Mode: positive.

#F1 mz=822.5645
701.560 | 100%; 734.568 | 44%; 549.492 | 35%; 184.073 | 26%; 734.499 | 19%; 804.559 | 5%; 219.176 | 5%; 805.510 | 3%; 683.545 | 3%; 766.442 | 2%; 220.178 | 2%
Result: Tentative composition C46H81NO9P+. Retention 5.2 min.

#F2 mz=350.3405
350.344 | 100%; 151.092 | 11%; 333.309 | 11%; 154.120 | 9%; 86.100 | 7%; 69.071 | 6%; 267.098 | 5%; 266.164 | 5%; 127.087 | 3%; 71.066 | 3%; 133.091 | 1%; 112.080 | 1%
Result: Tentative composition C23H44NO+. This spectrum alone may not be enough to confirm it. Retention 5.2 min.

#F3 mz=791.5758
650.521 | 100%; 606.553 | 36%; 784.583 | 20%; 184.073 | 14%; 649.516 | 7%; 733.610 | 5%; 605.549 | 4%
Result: Likely the lipid PC O-38:7 (C46H80NO7P, [M+H]+). The selected precursor is its M+1 isotope peak. (p = 0.71). Retention 6.4 min.

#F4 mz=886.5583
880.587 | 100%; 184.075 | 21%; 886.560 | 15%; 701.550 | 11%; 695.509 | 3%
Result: Tentative composition C50H81NO10P+. Some main peaks are unassigned, so the spectrum may be mixed. Retention 5.7 min.

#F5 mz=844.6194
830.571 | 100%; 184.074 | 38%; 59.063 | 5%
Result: Tentative composition C50H87NO7P+. Retention 5.7 min.

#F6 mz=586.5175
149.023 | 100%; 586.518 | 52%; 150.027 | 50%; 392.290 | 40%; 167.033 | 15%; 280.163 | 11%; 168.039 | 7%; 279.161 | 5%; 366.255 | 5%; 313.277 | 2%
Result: Tentative composition C36H69NNaO3+. Another ion of the same compound would help confirm this. Retention 7.0 min.

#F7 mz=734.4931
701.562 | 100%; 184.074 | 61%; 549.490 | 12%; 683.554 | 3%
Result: Composition C38H73NO10P+; not identified further. Some main peaks are unassigned, so the spectrum may be mixed. Retention 5.2 min.

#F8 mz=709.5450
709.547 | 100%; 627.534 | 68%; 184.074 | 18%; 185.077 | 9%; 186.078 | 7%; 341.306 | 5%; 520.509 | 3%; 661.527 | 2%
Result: Formula candidates: C37H78N2O8P+ (score 0.25, explains 96%). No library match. Retention 5.9 min.

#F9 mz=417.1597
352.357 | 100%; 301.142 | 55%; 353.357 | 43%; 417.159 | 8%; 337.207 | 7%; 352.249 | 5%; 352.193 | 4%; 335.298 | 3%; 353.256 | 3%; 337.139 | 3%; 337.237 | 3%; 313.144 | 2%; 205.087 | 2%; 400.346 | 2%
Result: Tentative composition C26H26O3P+. May be an in-source fragment. Some main peaks are unassigned, so the spectrum may be mixed. Retention 5.1 min.

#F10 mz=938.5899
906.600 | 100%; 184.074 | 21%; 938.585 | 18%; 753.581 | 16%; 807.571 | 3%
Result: Tentative composition C54H85NO10P+. Retention 6.0 min.

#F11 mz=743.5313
575.504 | 100%; 716.554 | 74%; 743.537 | 47% precursor; 184.074 | 45% C5H15NO4P+; 602.512 | 24%; 600.504 | 6%; 601.507 | 5%; 476.317 | 2%
Result: Tentative composition C40H76N2O8P+. (p = 0.51). Retention 6.3 min.

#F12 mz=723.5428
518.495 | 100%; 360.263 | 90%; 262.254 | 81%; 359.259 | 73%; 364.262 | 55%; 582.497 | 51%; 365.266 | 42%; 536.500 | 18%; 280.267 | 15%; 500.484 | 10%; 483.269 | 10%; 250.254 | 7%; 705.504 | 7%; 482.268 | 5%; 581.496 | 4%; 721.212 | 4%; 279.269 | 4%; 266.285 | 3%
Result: Formula candidates: C41H76N2O6P+ (score 0.21, explains 85%). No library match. Retention 6.3 min.

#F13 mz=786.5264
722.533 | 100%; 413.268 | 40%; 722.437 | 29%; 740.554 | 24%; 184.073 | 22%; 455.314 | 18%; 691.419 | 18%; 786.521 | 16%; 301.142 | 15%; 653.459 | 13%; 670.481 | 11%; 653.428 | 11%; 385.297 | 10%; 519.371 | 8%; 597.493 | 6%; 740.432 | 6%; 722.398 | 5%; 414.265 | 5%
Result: Tentative composition C42H77NO10P+. Retention 5.1 min.

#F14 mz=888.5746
824.523 | 100% C48H75NO8P+; 722.533 | 98%; 888.582 | 72% precursor; 786.517 | 31%; 413.267 | 30% C19H42O7P+; 385.272 | 22% C18H42O6P+; 722.440 | 20% C39H65NO9P+; 389.299 | 20%; 184.074 | 18% C5H15NO4P+; 653.465 | 16%; 597.484 | 15%; 740.547 | 15%; 824.473 | 15%; 786.606 | 14%; 722.405 | 14% C38H61NO10P+; 691.381 | 12%; 670.460 | 11% C40H65NO5P+; 691.433 | 10% C39H64O8P+
Result: A weak lead: PS 44:8, C50H82NO10P, [M+H]+. (p = 0.58). Retention 5.1 min.

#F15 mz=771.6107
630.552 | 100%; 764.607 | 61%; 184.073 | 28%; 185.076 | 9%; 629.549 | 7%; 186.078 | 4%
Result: A weak lead: PC O-36:3, C44H84NO7P, [M+H]+. The selected precursor is its M+1 isotope peak. (p = 0.63). Retention 7.1 min.

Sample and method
Source: Mus musculus
This injection: material: retinal tissue; time: 1 year old; sex: male; method: QTOF positive mode
Title: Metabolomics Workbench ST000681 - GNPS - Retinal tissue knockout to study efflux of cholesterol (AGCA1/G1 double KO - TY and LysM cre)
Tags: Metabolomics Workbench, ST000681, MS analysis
